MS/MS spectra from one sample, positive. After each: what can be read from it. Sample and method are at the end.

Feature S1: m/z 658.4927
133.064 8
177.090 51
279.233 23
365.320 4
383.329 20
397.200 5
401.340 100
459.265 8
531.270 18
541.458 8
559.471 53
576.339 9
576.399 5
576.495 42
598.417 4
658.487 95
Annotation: Tentative formulas, best first: C40H69NO4P+, score 0.16. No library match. Retention time: 3.8 min.

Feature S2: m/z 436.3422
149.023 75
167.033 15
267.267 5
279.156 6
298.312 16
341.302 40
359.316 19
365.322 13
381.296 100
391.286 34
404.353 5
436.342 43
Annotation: Ion C26H46NO4+, likely [M+NH4]+ of C26H42O4; structure open. A better scan would help confirm this. Estimated probability 0.83. Retention time: 3.7 min.
Peak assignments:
- 436.342 C26H46NO4+ precursor
- 391.286 C24H39O4+ (loss of C2H7N)
- 359.316 C21H43O4+ (loss of C5H3N)
- 298.312 C19H40NO+ (loss of C7H6O3)
- 267.267 C18H35O+ (loss of C8H11NO3)
- 167.033 C8H7O4+
- 149.023 C8H5O3+

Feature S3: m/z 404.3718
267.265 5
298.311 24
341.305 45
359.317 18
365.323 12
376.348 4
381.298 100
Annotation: Tentative composition C23H50NO4+. Some main peaks are unassigned, so the spectrum may be mixed. Retention time: 3.7 min.

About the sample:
Sample origin: Homo sapiens
Material: plasma
Dataset: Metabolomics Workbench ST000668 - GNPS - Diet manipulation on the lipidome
